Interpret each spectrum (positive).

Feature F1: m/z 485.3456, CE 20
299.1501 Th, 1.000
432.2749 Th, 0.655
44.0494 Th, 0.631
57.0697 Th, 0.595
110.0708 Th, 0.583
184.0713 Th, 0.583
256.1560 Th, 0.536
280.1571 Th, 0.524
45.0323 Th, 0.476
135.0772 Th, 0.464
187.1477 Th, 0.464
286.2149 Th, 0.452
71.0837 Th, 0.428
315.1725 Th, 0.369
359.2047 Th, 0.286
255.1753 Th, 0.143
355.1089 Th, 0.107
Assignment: Fragments with one fitting formula: 110.0708 C5H8N3+, 57.0697 C4H9+, 44.0494 C2H6N+. Possible markers: 110.0708 (histidine immonium). No confident formula. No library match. RT 15.8 min.

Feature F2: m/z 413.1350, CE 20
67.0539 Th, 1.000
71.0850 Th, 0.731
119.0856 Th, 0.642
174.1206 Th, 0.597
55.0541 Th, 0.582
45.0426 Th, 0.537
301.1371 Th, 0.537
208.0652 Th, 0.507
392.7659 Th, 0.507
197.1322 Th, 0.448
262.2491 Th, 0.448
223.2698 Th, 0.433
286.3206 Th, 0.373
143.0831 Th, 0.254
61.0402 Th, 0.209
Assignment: Fragments with one fitting formula: 119.0856 C9H11+, 71.0850 C5H11+, 67.0539 C5H7+, 55.0541 C4H7+. No confident formula. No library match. RT 15.8 min.

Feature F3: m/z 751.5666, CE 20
751.5734 Th, 1.000 C41H81N2NaO6P+ precursor
568.5076 Th, 0.682 C38H66NO2+
542.4910 Th, 0.548 C36H64NO2+
666.4773 Th, 0.519
41.0381 Th, 0.511 C3H5+
184.0724 Th, 0.452
83.0841 Th, 0.415
144.0647 Th, 0.363 C6H10NO3+
726.5742 Th, 0.326
692.4995 Th, 0.319
262.2507 Th, 0.311
185.1259 Th, 0.296 C7H18N2NaO2+
341.3072 Th, 0.296
725.5510 Th, 0.296
44.0517 Th, 0.259
265.9594 Th, 0.222
543.4877 Th, 0.222
667.4792 Th, 0.222
264.2662 Th, 0.215
569.4984 Th, 0.200 C35H66N2NaO2+
694.5018 Th, 0.200
233.2255 Th, 0.193 C17H29+
528.5142 Th, 0.193
565.5123 Th, 0.193
631.5671 Th, 0.193
392.2936 Th, 0.178 C27H38NO+
67.0607 Th, 0.170
361.2835 Th, 0.163 C22H37N2O2+
147.9824 Th, 0.148
314.2757 Th, 0.148
146.9800 Th, 0.133
613.5496 Th, 0.133
653.4681 Th, 0.111
749.5168 Th, 0.111
529.5195 Th, 0.089
530.3212 Th, 0.089
Assignment: Probably SM 36:2;O2, C41H81N2O6P, as [M+Na]+. This ion alone may not settle the call. Estimated probability 0.79. RT 15.8 min.

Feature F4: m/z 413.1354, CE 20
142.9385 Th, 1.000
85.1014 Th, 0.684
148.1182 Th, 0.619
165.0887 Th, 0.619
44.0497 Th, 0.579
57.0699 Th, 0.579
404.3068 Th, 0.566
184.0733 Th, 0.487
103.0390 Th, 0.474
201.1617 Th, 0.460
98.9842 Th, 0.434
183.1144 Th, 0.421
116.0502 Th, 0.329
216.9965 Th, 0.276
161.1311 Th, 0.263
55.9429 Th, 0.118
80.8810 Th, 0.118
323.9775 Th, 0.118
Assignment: Fragments with one fitting formula: 103.0390 C4H7O3+, 85.1014 C6H13+, 57.0699 C4H9+, 44.0497 C2H6N+. No confident formula. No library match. The spectrum may be mixed. RT 15.8 min.

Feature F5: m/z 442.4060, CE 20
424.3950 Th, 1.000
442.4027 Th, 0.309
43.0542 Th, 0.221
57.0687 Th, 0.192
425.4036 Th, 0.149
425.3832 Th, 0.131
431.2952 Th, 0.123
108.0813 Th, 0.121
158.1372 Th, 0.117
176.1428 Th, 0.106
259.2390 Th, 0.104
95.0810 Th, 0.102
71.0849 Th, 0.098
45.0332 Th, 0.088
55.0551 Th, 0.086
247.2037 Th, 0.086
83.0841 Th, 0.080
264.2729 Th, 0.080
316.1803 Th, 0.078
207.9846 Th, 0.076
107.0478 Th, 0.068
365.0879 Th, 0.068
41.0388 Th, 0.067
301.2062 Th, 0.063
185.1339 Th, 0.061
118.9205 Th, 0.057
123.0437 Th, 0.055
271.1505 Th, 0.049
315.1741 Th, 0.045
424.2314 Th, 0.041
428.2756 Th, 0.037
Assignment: Neutral losses: H2O to 424.3950. Fragments with one fitting formula: 123.0437 C7H7O2+, 71.0849 C5H11+, 45.0332 C2H5O+, 43.0542 C3H7+, 41.0388 C3H5+. Tentative formulas, best first: C27H56NOS+ (score 0.37, explains 42%). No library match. RT 15.9 min.

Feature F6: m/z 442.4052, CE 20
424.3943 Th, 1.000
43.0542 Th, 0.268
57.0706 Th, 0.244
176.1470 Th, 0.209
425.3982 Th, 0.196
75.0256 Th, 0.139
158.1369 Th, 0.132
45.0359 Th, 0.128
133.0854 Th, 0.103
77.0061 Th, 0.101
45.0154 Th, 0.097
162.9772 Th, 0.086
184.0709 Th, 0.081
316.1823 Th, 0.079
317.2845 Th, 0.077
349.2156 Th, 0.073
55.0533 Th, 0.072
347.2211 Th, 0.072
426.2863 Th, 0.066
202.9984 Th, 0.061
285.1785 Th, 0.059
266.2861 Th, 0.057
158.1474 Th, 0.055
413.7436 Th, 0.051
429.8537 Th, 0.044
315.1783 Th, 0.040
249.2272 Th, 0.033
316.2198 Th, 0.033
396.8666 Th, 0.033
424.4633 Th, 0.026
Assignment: Neutral losses: H2O to 424.3943. Fragments with one fitting formula: 133.0854 C6H13O3+, 43.0542 C3H7+. No confident formula. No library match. RT 15.9 min.

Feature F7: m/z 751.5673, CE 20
751.5681 Th, 1.000 C41H81N2NaO6P+ precursor
569.5110 Th, 0.437
568.5023 Th, 0.420 C36H67NNaO2+
725.5548 Th, 0.299
184.0726 Th, 0.273
543.4905 Th, 0.242 C40H63+
107.0826 Th, 0.212
57.0679 Th, 0.182
313.2767 Th, 0.173
224.0271 Th, 0.169
723.4823 Th, 0.156
667.4861 Th, 0.151
177.1092 Th, 0.147
609.5648 Th, 0.147 C39H74N2NaO+
666.4799 Th, 0.147 C36H70NNaO6P+
542.4777 Th, 0.143
726.5465 Th, 0.139
579.5247 Th, 0.134
563.4922 Th, 0.125
749.4776 Th, 0.125
176.1543 Th, 0.113 C13H20+•
749.6103 Th, 0.113
387.0773 Th, 0.108
317.2036 Th, 0.104
570.5304 Th, 0.100
692.5020 Th, 0.091
727.5630 Th, 0.087
546.5187 Th, 0.078 C34H69NNaO2+
542.5485 Th, 0.074 C34H72NO3+
528.5200 Th, 0.069
117.8833 Th, 0.065
741.5538 Th, 0.048
543.5208 Th, 0.043
321.1941 Th, 0.039
439.7349 Th, 0.039
543.5502 Th, 0.039
Assignment: Best ion formula, uncertain: C41H81N2NaO6P+. Likely class: Sphingolipids. This ion alone may not settle the call. Estimated probability 0.87. RT 15.9 min.

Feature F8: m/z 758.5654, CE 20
184.0724 Th, 1.000 C5H15NO4P+
758.5652 Th, 0.173 C42H81NO8P+ precursor
185.0759 Th, 0.064
124.9997 Th, 0.042 C2H6O4P+
Assignment: Tentatively the lipid PC 34:2 (C42H80NO8P, [M+H]+). Estimated probability 0.54. RT 15.8 min.

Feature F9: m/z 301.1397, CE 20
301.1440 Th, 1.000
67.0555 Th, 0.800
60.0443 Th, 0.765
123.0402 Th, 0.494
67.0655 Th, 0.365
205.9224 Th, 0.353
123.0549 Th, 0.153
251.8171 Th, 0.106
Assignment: Fragments with one fitting formula: 123.0549 C6H7N2O+, 60.0443 C2H6NO+. No confident formula. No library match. RT 15.9 min.

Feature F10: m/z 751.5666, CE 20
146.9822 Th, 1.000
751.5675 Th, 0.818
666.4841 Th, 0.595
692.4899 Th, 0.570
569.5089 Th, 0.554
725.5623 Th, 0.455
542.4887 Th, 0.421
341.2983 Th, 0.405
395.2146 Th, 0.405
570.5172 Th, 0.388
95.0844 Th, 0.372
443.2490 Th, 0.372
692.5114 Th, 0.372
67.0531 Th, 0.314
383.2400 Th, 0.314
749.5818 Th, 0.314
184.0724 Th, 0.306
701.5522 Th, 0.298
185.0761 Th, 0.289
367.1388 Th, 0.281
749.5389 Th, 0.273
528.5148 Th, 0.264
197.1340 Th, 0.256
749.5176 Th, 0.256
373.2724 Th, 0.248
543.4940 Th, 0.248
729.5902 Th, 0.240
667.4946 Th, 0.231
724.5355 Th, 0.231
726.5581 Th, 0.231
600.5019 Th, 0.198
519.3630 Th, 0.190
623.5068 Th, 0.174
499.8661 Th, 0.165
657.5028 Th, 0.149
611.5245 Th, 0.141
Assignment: Best ion formula, uncertain: C41H81N2NaO6P+. This ion alone may not settle the call. RT 15.9 min.

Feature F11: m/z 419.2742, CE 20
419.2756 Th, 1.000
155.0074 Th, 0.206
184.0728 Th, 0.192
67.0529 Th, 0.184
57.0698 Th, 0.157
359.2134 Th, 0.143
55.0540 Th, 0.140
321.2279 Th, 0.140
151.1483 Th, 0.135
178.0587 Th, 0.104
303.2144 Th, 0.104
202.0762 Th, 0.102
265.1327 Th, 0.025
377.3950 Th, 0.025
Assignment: Fragments with one fitting formula: 57.0698 C4H9+, 55.0540 C4H7+. No confident formula. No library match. RT 15.8 min.

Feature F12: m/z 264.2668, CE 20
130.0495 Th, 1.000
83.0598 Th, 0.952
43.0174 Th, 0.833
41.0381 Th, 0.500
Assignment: Best ion formula, uncertain: C18H34N+. May be an in-source fragment. Some main peaks are unassigned, so the spectrum may be mixed. RT 15.9 min.

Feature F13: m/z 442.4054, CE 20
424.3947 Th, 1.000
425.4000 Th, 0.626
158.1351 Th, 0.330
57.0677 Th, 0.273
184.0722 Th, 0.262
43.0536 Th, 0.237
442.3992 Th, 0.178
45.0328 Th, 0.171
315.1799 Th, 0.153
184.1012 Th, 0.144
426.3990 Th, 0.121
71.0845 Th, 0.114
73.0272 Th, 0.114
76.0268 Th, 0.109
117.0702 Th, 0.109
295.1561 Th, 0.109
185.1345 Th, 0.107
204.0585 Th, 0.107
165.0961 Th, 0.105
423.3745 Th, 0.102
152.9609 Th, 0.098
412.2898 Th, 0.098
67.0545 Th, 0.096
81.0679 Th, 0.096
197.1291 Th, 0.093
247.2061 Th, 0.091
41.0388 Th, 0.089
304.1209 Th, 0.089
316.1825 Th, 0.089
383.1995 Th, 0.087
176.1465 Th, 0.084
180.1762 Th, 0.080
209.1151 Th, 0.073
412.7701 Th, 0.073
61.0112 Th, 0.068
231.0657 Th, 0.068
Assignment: Neutral losses: H2O to 424.3947. Fragments with one fitting formula: 67.0545 C5H7+, 45.0328 C2H5O+, 43.0536 C3H7+, 41.0388 C3H5+. No confident formula. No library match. RT 15.9 min.

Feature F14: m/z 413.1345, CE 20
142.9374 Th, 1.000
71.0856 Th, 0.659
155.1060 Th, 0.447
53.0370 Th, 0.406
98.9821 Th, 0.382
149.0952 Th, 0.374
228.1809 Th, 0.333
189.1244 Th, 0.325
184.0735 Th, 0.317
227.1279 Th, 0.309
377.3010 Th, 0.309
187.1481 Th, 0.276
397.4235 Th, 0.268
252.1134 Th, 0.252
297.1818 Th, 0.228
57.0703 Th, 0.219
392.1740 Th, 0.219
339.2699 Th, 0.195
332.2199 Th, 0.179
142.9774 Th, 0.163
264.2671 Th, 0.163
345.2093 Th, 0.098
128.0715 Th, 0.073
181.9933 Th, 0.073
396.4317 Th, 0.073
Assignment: Fragments with one fitting formula: 155.1060 C9H15O2+, 149.0952 C10H13O+, 71.0856 C5H11+. No confident formula. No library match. RT 15.9 min.

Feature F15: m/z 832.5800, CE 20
184.0726 Th, 1.000
832.5769 Th, 0.603 C46H84NNaO8P+ precursor
652.5980 Th, 0.573
146.9816 Th, 0.458 C2H5NaO4P+
830.5534 Th, 0.385
651.5278 Th, 0.309
256.1434 Th, 0.252
650.5844 Th, 0.248
147.9868 Th, 0.233
647.4987 Th, 0.221
57.0699 Th, 0.206 C4H9+
43.0435 Th, 0.202
612.6021 Th, 0.202 C40H79NNaO+
215.1835 Th, 0.183
649.5120 Th, 0.176
630.6111 Th, 0.164 C40H81NNaO2+
649.4771 Th, 0.156
104.1076 Th, 0.149
627.5844 Th, 0.145
776.5860 Th, 0.145
809.6439 Th, 0.145
781.5489 Th, 0.137
525.3726 Th, 0.134
775.5153 Th, 0.134
465.3911 Th, 0.130
625.5297 Th, 0.122
629.5316 Th, 0.115
646.5907 Th, 0.115 C45H76NO+
647.5342 Th, 0.115
183.9111 Th, 0.111
491.3224 Th, 0.111
650.5411 Th, 0.107
667.6167 Th, 0.107
701.5399 Th, 0.103
772.5562 Th, 0.103 C44H80NNaO6P+
489.2307 Th, 0.099
Assignment: Best ion formula, uncertain: C46H84NNaO8P+. This scan alone may not settle the call. Estimated probability 0.72. RT 15.9 min.

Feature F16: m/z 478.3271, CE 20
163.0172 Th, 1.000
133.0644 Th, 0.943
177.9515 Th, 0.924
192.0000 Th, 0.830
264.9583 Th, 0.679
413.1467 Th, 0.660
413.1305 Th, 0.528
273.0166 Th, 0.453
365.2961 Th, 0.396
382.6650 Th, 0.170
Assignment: Best ion formula, uncertain: C24H49NO6P+. RT 15.8 min.

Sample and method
Sample origin: Homo sapiens
MS platform: Bruker TIMS tof MS
Preparation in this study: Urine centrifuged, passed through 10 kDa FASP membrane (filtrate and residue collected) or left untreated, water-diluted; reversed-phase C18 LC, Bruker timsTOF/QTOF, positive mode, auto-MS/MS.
Extract: FASP residue (concentrate)
Material: urine
This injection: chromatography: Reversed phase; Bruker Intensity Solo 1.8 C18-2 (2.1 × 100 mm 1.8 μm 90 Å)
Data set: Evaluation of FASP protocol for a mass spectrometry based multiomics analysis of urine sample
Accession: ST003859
